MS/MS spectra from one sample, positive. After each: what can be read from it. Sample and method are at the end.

Spectrum(spectrum_id=1, precursor=535.2510, peak_list=[(201.033,5),(203.049,14),(287.053,8),(288.055,5),(355.186,18,"C20H28NaO4+ loss of C6H12O6"),(356.189,9),(357.202,56,"C20H30NaO4+ loss of C6H10O6"),(358.210,14),(359.215,6),(535.251,100,"C26H40NaO10+ (precursor)")])
-> Ion C26H40NaO10+, likely [M+Na]+ of C26H40O10; structure open. Estimated probability 0.82. tR 196 s.

Spectrum(spectrum_id=2, precursor=618.2933, peak_list=[(125.994,19),(131.087,37,"C10H11+"),(133.101,28,"C10H13+"),(158.025,27),(159.114,37),(171.123,27),(172.041,23),(183.115,22),(185.130,25),(187.145,27),(189.167,19,"C11H25S+"),(219.140,23,"C11H23O2S+"),(225.162,44,"C17H21+"),(231.138,19,"C15H19O2+"),(253.192,31),(255.209,35,"C19H27+"),(271.202,20),(281.190,31,"C20H25O+"),(287.053,21),(299.200,100,"C20H27O2+"),(300.199,57,"C16H30NO2S+"),(331.951,20),(393.969,32),(420.216,46,"C26H30NO4+ loss of C3H18O7S"),(455.984,37),(477.990,38),(540.003,77),(558.016,40)])
-> Tentative composition C29H48NO11S+. This scan alone may not settle the call. Estimated probability 0.70. tR 180 s.

Spectrum(spectrum_id=3, precursor=537.2667, peak_list=[(105.070,1),(133.086,2),(144.079,1),(201.034,2),(203.051,2),(357.203,42,"C20H30NaO4+ loss of C6H12O6"),(358.205,8),(359.218,32,"C20H32NaO4+ loss of C6H10O6"),(360.222,8),(375.214,2,"C20H32NaO5+ loss of C6H10O5"),(535.249,2),(537.266,100,"C26H42NaO10+ (precursor)")])
-> Ion C26H42NaO10+, likely [M+Na]+ of C26H42O10; structure open. Estimated probability 0.86. tR 199 s.

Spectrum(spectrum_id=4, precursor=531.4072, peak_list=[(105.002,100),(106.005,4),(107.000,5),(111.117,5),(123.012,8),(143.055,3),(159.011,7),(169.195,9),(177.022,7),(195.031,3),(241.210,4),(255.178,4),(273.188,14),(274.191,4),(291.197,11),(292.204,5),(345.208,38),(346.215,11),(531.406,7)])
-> Composition C30H59O5S+; not identified further. tR 559 s.

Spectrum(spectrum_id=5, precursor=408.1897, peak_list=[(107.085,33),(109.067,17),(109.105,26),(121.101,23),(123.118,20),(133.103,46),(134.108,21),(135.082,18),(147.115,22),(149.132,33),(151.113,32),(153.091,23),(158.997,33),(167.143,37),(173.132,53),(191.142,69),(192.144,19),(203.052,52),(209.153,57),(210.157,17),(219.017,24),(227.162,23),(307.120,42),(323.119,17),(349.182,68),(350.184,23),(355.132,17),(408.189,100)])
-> By mass alone: 149.132 C11H17+, 123.118 C9H15+, 121.101 C9H13+. tR 140 s.

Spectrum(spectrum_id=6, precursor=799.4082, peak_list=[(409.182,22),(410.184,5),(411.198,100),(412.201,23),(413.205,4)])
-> Tentative composition C38H64NaO16+. Estimated probability 0.73. tR 139 s.

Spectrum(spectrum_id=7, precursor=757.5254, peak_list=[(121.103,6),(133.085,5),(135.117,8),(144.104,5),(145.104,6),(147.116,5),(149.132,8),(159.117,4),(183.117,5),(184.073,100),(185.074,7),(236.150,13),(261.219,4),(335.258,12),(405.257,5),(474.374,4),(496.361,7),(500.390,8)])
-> By mass alone: 149.132 C11H17+, 135.117 C10H15+. tR 498 s.

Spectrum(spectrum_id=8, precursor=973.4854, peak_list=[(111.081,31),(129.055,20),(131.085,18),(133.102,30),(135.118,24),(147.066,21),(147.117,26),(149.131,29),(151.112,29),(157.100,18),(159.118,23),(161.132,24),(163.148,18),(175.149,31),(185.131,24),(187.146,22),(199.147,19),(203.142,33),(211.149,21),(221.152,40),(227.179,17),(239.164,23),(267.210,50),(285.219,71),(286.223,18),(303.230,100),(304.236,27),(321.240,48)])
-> By mass alone: 163.148 C12H19+, 161.132 C12H17+, 159.118 C12H15+, 151.112 C10H15O+, 147.117 C11H15+, 133.102 C10H13+, 111.081 C7H11O+. tR 182 s.

Spectrum(spectrum_id=9, precursor=232.1326, peak_list=[(91.055,8,"C7H7+ loss of C7H11NO2"),(93.072,11),(94.074,3),(105.034,19,"C7H5O+ benzoyl"),(110.097,38,"C7H12N+ loss of C7H6O2"),(188.112,2),(232.132,100,"C14H18NO2+ (precursor)")])
-> [M+H]+ of C14H17NO2, probably [(1R,5S)-8-azabicyclo[3.2.1]octan-3-yl] benzoate, O=C(OC1CC2CCC(C1)N2)c1ccccc1. Class: Benzene and substituted derivatives. Estimated probability 0.70. tR 166 s.
Possible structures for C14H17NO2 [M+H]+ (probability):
- [(1R,5S)-8-azabicyclo[3.2.1]octan-3-yl] benzoate, O=C(OC1CC2CCC(C1)N2)c1ccccc1 (70%)
- something else (30%)

Spectrum(spectrum_id=10, precursor=537.2064, peak_list=[(136.075,4,"C8H10NO+"),(138.092,4,"C8H12NO+"),(148.039,6,"C8H6NO2+"),(163.039,5,"C9H7O3+"),(166.086,18,"C9H12NO2+"),(190.048,8,"C10H8NO3+"),(204.065,87,"C11H10NO3+"),(205.069,9),(206.069,9),(273.123,17,"C15H17N2O3+"),(283.104,11),(301.116,100,"C16H17N2O4+"),(302.120,23),(303.118,5,"C12H19N2O7+"),(325.120,5),(334.087,7),(339.127,6,"C13H23O10+ loss of C12H10N2O"),(343.126,36),(344.128,6),(357.145,16,"C19H21N2O5+ loss of C6H12O6")])
-> Tentative composition C25H33N2O11+. Estimated probability 0.70. tR 159 s.

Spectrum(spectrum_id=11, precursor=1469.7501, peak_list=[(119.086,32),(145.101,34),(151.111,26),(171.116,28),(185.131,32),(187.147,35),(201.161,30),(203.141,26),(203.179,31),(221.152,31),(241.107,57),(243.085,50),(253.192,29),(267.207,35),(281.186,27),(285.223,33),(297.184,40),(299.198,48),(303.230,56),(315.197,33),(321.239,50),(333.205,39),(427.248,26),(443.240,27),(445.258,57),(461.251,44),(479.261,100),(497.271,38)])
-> By mass alone: 145.101 C11H13+, 119.086 C9H11+. tR 219 s.

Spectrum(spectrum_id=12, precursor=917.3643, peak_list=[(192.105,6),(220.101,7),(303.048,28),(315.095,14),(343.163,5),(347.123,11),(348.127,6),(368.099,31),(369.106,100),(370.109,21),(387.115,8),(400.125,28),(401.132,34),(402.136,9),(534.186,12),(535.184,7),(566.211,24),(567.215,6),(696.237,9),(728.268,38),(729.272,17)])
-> Tentative composition C42H61O22+. Another ion of the same compound would help confirm this. tR 182 s.

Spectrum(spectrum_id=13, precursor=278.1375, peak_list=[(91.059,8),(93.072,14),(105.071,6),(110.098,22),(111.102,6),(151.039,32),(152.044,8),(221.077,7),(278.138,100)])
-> Composition C15H20NO4+; not identified further. This scan alone may not settle the call. tR 136 s.

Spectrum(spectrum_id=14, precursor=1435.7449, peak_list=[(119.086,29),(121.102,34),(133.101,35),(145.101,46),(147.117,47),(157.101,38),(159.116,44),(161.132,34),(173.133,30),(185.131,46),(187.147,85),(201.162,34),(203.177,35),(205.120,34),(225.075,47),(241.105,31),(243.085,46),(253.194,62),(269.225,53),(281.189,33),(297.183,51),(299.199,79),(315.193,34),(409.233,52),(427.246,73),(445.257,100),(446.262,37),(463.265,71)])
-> By mass alone: 173.133 C13H17+, 147.117 C11H15+, 145.101 C11H13+, 133.101 C10H13+, 121.102 C9H13+, 119.086 C9H11+. tR 232 s.

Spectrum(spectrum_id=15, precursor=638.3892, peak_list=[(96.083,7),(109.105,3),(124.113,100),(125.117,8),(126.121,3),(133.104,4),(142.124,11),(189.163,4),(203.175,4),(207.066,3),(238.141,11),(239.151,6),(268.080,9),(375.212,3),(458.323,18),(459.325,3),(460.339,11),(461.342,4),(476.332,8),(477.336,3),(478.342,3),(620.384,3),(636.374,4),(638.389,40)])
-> Losses from the precursor: C6H12O6 to 458.323. By mass alone: 142.124 C8H16NO+, 124.113 C8H14N+. Formula candidates: C34H56NO10+ (78% of fragment height). tR 194 s.

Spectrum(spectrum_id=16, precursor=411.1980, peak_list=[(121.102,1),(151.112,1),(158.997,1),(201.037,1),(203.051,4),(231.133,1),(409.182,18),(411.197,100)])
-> Tentative composition C19H32NaO8+. tR 139 s.

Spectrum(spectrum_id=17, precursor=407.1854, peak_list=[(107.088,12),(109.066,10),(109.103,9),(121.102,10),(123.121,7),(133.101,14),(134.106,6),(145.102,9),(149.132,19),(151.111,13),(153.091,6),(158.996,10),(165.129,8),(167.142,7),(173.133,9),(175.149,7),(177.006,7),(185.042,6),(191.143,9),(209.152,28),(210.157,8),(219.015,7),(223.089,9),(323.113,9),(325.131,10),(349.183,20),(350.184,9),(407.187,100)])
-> By mass alone: 173.133 C13H17+, 149.132 C11H17+, 145.102 C11H13+, 133.101 C10H13+, 121.102 C9H13+, 109.066 C7H9O+. tR 138 s.

Spectrum(spectrum_id=18, precursor=521.2709, peak_list=[(203.049,8),(269.232,4),(339.189,8),(341.207,48,"C20H30NaO3+ loss of C6H12O6"),(342.209,9),(343.222,41,"C20H32NaO3+ loss of C6H10O6"),(344.224,9),(345.241,9,"C20H34NaO3+ loss of C6H8O6"),(519.254,28),(521.271,100,"C26H42NaO9+ (precursor)")])
-> Tentative composition C26H42NaO9+. Estimated probability 0.64. tR 222 s.

Spectrum(spectrum_id=19, precursor=855.3282, peak_list=[(166.084,7),(204.066,25,"C11H10NO3+"),(232.132,29,"C14H18NO2+"),(233.133,6),(259.104,16),(273.119,6),(301.117,59,"C16H17N2O4+"),(302.116,11),(318.121,5),(319.127,100),(320.129,18),(321.126,8),(325.119,11,"C18H17N2O4+"),(337.137,20),(338.143,6,"C13H24NO9+"),(339.131,5),(357.143,5),(487.164,6)])
-> Ion C41H51N4O16+, likely [M+H]+ of C41H50N4O16; structure open. Estimated probability 0.75. tR 167 s.

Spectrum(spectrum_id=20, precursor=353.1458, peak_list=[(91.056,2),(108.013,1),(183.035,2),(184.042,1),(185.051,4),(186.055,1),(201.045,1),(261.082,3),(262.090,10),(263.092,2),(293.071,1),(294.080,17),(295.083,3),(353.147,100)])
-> Composition C25H22P+; not identified further. tR 260 s.

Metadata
Source: Capsicum annuum
Instrument: maXis
Preparation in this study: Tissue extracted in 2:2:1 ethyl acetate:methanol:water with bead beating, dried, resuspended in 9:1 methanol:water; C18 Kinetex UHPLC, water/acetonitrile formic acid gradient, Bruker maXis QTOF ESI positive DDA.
Sample: material: leaf; method: maXis QTOF, C18, positive mode
Dataset: 3D Nightshade MaXis
Repository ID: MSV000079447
